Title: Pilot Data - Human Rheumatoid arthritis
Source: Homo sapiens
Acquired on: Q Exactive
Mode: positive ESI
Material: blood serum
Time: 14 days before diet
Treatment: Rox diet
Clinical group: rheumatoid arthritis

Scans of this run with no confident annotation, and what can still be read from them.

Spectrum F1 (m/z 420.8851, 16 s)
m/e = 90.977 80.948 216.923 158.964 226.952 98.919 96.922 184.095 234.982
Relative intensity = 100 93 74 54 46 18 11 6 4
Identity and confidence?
Reads as inorganic or metal-containing ion.

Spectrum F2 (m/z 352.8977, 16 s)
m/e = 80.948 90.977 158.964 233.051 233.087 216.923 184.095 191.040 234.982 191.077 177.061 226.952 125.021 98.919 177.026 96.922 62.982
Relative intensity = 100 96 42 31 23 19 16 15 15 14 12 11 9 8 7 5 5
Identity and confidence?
Reads as inorganic or metal-containing ion.

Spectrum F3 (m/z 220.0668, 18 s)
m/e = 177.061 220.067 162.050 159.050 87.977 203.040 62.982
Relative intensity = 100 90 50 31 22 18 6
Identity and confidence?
Losses from the precursor: NH3 to 203.040, HNCO to 177.061. No formula scored well. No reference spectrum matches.

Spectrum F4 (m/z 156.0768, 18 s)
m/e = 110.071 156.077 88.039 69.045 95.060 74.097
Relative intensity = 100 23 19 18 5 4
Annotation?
[M+H]+ of C6H9N3O2, probably histidine, NC(Cc1c[nH]cn1)C(=O)O. Class: Carboxylic acids and derivatives.
Structure candidates for C6H9N3O2 [M+H]+, most likely first: histidine, NC(Cc1c[nH]cn1)C(=O)O: 78%; other: 22%
Fragment ions: 69.045 = C3H5N2+; 88.039 = C3H6NO2+; 95.060 = C5H7N2+; 110.071 = C5H8N3+ histidine immonium; 156.077 = C6H10N3O2+ (precursor)

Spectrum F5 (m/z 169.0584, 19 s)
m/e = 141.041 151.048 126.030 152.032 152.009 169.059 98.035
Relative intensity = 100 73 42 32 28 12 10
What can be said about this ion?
[M+Na]+ of C5H10N2O3, probably Glutamine, NC(=O)CCC(N)C(=O)O. Class: Carboxylic acids and derivatives.
Structure candidates for C5H10N2O3 [M+Na]+, most likely first: Glutamine, NC(=O)CCC(N)C(=O)O: 85%; other: 15%
Fragment ions: 151.048 = C5H8N2NaO2+; 152.032 = C5H7NNaO3+; 169.059 = C5H10N2NaO3+ (precursor)

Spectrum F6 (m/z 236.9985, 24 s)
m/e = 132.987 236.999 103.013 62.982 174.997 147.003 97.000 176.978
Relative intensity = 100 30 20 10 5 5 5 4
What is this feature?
Reads as inorganic or metal-containing ion.

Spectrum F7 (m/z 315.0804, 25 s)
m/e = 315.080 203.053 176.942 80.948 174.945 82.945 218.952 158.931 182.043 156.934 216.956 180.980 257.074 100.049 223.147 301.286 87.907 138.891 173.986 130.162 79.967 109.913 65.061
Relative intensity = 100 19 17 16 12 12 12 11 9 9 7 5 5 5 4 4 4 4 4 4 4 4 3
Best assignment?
Ion formula probably C10H16N2NaO8+. A better scan would help confirm this.

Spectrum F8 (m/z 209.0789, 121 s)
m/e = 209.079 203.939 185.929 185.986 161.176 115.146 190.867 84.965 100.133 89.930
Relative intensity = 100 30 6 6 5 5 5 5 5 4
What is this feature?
Ion formula probably C9H14NaO4+. Another ion of the same compound would help confirm this.

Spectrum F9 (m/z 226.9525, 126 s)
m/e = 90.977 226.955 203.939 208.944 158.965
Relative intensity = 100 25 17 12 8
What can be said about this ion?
Reads as inorganic or metal-containing ion.

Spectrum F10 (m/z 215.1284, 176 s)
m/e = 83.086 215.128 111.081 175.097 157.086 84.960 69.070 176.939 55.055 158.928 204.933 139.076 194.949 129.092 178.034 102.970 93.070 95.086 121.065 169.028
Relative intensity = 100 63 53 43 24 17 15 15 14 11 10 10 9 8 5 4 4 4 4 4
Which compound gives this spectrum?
Likely formula C11H18O4 ([M+H]+, ion C11H19O4+).
Structure candidates for C11H18O4 [M+H]+, most likely first: 1,5-dioxacyclotridecane-6,13-dione, O=C1CCCCCCC(=O)OCCCO1: 30%; 2-methyl-1,4-dioxacyclododecane-5,12-dione, CC1COC(=O)CCCCCCC(=O)O1: 22%; other: 48%
Fragment ions: 55.055 = C4H7+; 69.070 = C5H9+; 83.086 = C6H11+; 93.070 = C7H9+; 95.086 = C7H11+; 111.081 = C7H11O+; 121.065 = C8H9O+; 129.092 = C7H13O2+; 139.076 = C8H11O2+; 157.086 = C8H13O3+; 175.097 = C8H15O4+; 215.128 = C11H19O4+ (precursor)

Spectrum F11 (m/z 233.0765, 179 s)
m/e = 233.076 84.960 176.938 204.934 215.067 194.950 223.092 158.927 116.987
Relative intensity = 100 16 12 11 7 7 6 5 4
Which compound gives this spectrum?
Reads as inorganic or metal-containing ion.

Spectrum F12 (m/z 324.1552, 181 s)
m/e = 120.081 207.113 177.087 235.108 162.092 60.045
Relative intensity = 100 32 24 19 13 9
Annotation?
Likely Phe-Ser-Ala, CC(NC(=O)C(CO)NC(=O)C(N)Cc1ccccc1)C(=O)O or a close isomer (C15H21N3O5, [M+H]+).
Structure candidates for C15H21N3O5 [M+H]+, most likely first: Phe-Ser-Ala, CC(NC(=O)C(CO)NC(=O)C(N)Cc1ccccc1)C(=O)O: 72%; other: 28%
Fragment ions: 60.045 = C2H6NO+; 120.081 = C8H10N+; 162.092 = C10H12NO+; 177.087 = C6H13N2O4+; 207.113 = C11H15N2O2+; 235.108 = C12H15N2O3+

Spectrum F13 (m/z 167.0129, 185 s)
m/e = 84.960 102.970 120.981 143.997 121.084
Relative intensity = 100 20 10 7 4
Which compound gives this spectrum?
Likely calcium adduct ion: CaC5H7N2O2+.

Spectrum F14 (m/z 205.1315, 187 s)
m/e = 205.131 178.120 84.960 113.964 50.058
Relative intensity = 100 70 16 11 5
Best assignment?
Ion formula probably C10H18N2NaO+.
Fragment ions: 178.120 = C9H17NNaO+; 205.131 = C10H18N2NaO+ (precursor)

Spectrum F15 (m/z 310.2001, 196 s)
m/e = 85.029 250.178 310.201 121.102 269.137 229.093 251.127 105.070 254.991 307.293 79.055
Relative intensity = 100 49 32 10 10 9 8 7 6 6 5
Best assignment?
Losses from the precursor: C2H4O2 to 250.178. Low-mass fragments fit 121.102 C9H13+, 105.070 C8H9+, 85.029 C4H5O2+. No formula scored well. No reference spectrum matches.

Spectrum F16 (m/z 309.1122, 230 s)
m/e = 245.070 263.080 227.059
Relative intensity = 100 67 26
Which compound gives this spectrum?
Ion formula C19H17O4+; adduct and structure open. A better scan would help confirm this. Some main peaks are unassigned, so the spectrum may be mixed.

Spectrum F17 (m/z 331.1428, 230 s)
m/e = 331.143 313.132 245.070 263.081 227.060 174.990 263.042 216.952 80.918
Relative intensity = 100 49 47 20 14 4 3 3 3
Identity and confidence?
Losses from the precursor: H2O to 313.132, C5H8 to 263.081. Formula candidates: C12H29O6P2+, score 0.18. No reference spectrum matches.

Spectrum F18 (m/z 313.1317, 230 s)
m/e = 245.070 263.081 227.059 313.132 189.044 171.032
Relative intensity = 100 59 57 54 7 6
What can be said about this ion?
Reads as metal adduct ion.

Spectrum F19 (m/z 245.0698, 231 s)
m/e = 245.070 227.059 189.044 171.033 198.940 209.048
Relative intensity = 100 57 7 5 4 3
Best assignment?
Reads as metal adduct ion.
